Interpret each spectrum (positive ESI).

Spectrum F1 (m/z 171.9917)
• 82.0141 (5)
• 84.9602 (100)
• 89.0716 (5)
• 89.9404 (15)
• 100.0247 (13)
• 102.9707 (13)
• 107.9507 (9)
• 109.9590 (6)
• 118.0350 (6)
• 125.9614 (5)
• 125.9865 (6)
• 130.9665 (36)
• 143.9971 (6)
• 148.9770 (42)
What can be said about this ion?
Reads as inorganic or metal-containing ion. (p = 0.80). RT = 2.1 min

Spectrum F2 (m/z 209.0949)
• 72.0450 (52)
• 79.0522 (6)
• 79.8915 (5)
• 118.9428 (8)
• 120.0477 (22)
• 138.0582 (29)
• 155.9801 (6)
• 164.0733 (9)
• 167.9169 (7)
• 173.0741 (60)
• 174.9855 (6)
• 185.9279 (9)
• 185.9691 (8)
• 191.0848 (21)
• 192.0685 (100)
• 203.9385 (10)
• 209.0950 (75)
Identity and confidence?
Neutral losses: NH3 to 192.0685, H2O to 191.0848, 2 H2O to 173.0741. Ranked ion formulas (unconfirmed): C7H17N2O3S+ 0.78. Top candidate: [M+H]+ of C7H16N2O3S. If C7H17N2O3S+: main product ions: 192.0685 C7H14NO3S+, 191.0848 C7H15N2O2S+, 173.0741 C7H13N2OS+, 138.0582 C4H12NO2S+, 120.0477 C4H10NOS+, 72.0450 C3H6NO+. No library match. RT = 2.1 min

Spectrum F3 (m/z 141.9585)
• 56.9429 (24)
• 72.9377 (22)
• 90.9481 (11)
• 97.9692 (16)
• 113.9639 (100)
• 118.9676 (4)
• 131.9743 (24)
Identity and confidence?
Reads as inorganic or metal-containing ion. (p = 0.80). RT = 2.1 min

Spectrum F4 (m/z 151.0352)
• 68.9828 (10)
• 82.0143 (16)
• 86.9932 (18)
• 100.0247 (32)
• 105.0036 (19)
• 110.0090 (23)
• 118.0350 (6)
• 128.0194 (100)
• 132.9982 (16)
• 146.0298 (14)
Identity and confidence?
Probably not a sample metabolite as such: magnesium adduct ion, MgC5H7N2O2+. (p = 0.79). RT = 2.1 min

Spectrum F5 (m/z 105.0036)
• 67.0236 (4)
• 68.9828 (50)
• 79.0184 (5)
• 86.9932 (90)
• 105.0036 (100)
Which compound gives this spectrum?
Reads as inorganic or metal-containing ion. (p = 0.80). RT = 2.1 min

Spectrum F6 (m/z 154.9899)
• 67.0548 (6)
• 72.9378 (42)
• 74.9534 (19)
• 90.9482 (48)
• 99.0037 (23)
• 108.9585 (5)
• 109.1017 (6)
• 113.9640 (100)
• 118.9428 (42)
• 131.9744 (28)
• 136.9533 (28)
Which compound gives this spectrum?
Reads as inorganic or metal-containing ion. (p = 0.80). RT = 2.1 min

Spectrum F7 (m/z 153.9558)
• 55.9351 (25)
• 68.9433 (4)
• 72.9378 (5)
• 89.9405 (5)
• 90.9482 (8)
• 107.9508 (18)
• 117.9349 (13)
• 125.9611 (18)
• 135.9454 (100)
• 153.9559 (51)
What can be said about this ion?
Reads as inorganic or metal-containing ion. (p = 0.80). RT = 2.2 min

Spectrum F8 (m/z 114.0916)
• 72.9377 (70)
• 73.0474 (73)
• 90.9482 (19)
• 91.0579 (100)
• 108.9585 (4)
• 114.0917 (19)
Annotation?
Best ion formula, uncertain: C6H12NO+. This spectrum alone may not be enough to confirm it. Some main peaks are unassigned, so the spectrum may be mixed. RT = 2.2 min

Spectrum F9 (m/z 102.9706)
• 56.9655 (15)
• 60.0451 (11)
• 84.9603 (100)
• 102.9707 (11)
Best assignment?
Probably not a sample metabolite as such: calcium adduct ion, CaC2H2NNa+. (p = 0.59). RT = 2.2 min

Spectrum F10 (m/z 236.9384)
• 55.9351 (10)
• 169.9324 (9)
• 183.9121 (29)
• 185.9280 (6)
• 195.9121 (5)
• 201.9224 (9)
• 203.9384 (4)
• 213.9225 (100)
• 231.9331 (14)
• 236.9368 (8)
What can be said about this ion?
Reads as inorganic or metal-containing ion. (p = 0.80). RT = 2.2 min

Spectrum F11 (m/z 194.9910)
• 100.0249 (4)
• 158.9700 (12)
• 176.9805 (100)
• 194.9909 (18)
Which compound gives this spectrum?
Reads as inorganic or metal-containing ion. (p = 0.80). RT = 2.2 min

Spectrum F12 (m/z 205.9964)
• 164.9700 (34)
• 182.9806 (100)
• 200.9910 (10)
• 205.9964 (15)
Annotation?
Reads as inorganic or metal-containing ion. (p = 0.80). RT = 2.7 min

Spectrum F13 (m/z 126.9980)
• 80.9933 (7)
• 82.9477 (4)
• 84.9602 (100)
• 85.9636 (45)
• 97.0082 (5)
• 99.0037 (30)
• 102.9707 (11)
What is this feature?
Reads as inorganic or metal-containing ion. (p = 0.65). RT = 2.8 min

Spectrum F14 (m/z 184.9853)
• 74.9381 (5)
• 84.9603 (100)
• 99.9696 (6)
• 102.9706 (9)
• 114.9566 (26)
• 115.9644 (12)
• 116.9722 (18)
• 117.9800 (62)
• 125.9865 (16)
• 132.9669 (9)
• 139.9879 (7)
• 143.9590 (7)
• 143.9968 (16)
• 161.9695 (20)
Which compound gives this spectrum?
Reads as inorganic or metal-containing ion. (p = 0.80). RT = 2.8 min

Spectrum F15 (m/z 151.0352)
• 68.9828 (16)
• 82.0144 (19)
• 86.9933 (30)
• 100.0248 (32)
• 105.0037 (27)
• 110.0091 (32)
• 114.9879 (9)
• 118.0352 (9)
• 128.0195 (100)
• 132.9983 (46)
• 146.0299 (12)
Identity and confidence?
Probably not a sample metabolite as such: magnesium adduct ion, MgC5H7N2O2+. This scan alone may not settle the call. (p = 0.73). RT = 2.8 min

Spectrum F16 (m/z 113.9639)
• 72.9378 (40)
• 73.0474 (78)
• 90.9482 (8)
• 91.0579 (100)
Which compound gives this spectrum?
Probably not a sample metabolite as such: iron adduct ion, FeC2H4NO+. This scan alone may not settle the call. (p = 0.95). RT = 3.0 min

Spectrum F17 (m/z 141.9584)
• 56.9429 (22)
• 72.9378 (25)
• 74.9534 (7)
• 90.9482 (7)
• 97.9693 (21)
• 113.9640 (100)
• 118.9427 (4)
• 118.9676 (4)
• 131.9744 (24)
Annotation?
Reads as inorganic or metal-containing ion. (p = 0.80). RT = 3.5 min

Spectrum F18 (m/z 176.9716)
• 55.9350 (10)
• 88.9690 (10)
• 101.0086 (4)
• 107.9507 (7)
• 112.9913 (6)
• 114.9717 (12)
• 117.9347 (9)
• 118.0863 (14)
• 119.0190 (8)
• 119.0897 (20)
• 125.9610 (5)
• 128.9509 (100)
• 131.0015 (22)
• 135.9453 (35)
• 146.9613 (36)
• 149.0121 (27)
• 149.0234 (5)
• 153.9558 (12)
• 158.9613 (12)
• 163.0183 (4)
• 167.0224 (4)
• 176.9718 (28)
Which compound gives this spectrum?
Reads as inorganic or metal-containing ion. (p = 0.80). RT = 3.5 min

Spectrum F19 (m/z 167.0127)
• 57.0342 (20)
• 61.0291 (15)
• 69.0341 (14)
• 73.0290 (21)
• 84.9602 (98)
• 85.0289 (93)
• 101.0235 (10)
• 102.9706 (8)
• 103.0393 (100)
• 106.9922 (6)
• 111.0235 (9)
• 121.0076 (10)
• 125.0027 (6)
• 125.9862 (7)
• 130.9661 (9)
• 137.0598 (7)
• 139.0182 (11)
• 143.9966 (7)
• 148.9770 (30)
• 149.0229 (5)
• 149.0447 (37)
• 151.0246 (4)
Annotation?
Reads as inorganic or metal-containing ion. This scan alone may not settle the call. (p = 0.78). RT = 3.5 min

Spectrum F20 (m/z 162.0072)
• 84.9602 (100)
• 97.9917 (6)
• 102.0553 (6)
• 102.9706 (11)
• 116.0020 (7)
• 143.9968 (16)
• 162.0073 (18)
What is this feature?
Reads as inorganic or metal-containing ion. (p = 0.80). RT = 3.6 min

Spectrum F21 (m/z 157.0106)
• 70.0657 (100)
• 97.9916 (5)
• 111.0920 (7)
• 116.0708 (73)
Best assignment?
No formula scored well. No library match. RT = 4.2 min

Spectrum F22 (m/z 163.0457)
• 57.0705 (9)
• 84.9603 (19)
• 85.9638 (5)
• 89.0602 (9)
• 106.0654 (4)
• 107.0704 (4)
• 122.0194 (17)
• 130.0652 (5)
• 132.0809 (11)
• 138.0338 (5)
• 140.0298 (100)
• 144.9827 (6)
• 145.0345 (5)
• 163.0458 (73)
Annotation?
Low-mass fragments fit 130.0652 C9H8N+. No formula scored well. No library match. RT = 4.2 min

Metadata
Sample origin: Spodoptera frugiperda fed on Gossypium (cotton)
Mass spectrometer: Q Exactive
Preparation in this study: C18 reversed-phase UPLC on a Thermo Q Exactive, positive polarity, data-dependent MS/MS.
Run details: method: C18 reversed phase UPLC, positive mode, Q Exactive; material: larval faeces
Project: Massive Cotton pos gutcontent faeces
